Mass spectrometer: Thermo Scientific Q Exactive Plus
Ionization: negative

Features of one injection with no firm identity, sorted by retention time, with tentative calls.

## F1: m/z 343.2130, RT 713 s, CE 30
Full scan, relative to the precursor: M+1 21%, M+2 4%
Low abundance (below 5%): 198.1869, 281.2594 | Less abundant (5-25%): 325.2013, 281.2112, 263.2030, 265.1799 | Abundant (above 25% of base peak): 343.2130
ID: Losses from the precursor: H2O to 325.2013. Likely formula C18H32O6 ([M-H]-, ion C18H31O6-). (p = 0.89)

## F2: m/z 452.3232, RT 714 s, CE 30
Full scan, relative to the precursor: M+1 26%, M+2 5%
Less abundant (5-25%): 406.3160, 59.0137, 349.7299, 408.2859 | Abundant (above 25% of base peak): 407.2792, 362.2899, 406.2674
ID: Losses from the precursor: CH2O2 to 406.3160. No formula scored well. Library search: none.

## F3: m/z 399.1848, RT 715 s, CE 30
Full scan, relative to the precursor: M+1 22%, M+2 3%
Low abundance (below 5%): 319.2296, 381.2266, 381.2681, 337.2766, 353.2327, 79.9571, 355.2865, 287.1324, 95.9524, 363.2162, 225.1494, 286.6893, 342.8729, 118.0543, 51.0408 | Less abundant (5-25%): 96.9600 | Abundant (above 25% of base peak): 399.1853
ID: Likely formula C20H32O6S ([M-H]-, ion C20H31O6S-). (p = 0.72)

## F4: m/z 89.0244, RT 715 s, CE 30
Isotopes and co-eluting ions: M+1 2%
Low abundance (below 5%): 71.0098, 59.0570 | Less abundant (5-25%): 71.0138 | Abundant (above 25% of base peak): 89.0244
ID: Losses from the precursor: H2O to 71.0138. Likely formula C3H6O3 ([M-H]-, ion C3H5O3-).

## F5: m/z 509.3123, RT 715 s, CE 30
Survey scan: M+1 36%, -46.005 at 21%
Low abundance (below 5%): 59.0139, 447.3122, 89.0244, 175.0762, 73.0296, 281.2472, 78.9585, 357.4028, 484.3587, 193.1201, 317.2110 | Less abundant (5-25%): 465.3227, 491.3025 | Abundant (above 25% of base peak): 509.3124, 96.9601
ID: Losses from the precursor: CO2 to 465.3227. Assigned ions: 491.3025 C28H43O7-, 465.3227 C27H45O6-, 447.3122 C27H43O5-, 59.0139 C2H3O2-. Tentative composition C28H45O8-.

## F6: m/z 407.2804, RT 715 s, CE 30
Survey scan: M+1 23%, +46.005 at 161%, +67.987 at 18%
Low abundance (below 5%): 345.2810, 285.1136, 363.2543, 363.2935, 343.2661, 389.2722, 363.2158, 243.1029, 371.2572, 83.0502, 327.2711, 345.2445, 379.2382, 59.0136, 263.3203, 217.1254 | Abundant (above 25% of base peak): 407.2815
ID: Assigned ions: 371.2572 C24H35O3-, 363.2543 C22H35O4-, 363.2158 C21H31O5-, 345.2810 C23H37O2-, 345.2445 C22H33O3-, 83.0502 C5H7O-. Composition C24H39O5-; not identified further.

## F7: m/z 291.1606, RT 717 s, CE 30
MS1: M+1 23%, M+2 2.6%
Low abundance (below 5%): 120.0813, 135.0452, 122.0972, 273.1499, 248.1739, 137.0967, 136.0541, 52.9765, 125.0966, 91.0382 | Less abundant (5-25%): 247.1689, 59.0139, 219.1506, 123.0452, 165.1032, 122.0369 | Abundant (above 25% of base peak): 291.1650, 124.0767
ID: No formula scored well. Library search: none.

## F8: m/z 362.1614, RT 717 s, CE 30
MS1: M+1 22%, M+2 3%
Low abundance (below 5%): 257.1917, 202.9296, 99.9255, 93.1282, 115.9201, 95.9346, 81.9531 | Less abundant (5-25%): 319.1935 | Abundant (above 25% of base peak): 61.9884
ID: Tentative composition C19H24NO6-. (p = 0.88)

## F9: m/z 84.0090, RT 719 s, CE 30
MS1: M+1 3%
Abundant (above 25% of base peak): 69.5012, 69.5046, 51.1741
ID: Tentative composition C3H2NO2-. A better scan would help confirm this. Some main peaks are unassigned, so the spectrum may be mixed.

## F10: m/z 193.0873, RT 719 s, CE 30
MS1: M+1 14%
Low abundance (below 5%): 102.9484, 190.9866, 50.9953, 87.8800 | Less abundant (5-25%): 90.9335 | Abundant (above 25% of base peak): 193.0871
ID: Tentative composition C11H13O3-.

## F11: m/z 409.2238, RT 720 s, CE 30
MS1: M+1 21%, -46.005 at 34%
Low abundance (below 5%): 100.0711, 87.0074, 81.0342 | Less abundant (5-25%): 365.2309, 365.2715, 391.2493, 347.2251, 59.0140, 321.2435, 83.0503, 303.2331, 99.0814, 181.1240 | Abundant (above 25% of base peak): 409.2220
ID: Tentative composition C22H33O7-.

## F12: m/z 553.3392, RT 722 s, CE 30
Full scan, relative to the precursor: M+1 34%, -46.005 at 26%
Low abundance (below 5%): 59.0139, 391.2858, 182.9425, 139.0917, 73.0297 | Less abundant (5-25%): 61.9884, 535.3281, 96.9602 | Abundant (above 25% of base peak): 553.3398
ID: Losses from the precursor: H2O to 535.3281, C6H10O5 to 391.2858. Composition C30H49O9-; not identified further. A better scan would help confirm this.

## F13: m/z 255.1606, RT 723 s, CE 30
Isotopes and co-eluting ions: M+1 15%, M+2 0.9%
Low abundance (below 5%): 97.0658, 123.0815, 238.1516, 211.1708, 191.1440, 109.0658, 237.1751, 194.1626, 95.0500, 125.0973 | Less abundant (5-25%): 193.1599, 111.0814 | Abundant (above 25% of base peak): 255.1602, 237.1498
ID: Losses from the precursor: H2O to 237.1498. Likely formula C14H24O4 ([M-H]-, ion C14H23O4-). Class: Fatty Acyls. (p = 0.97)

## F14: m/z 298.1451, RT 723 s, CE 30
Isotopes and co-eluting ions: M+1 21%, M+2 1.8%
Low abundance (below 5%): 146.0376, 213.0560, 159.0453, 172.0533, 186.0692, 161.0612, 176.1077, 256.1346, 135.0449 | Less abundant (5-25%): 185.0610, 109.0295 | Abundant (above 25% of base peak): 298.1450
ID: Losses from the precursor: C2H2O to 256.1346. Peaks explained: 213.0560 C13H9O3-, 185.0610 C12H9O2-, 159.0453 C10H7O2-, 109.0295 C6H5O2-. Tentatively O=C(C=CC=CC=Cc1ccc(O)c(O)c1)N1CCCCC1 (C18H21NO3, [M-H]-). (p = 0.53).
Candidates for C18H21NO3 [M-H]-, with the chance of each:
  O=C(C=CC=CC=Cc1ccc(O)c(O)c1)N1CCCCC1: 53%
  other: 47%

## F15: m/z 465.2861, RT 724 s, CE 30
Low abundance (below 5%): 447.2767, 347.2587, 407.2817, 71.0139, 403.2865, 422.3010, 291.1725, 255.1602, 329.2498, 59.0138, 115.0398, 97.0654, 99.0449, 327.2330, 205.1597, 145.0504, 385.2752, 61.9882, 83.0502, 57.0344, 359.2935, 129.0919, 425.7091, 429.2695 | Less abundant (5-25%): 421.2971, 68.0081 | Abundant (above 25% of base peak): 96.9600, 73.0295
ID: Tentative composition C26H41O7-. This ion alone may not settle the call. The spectrum may be mixed.
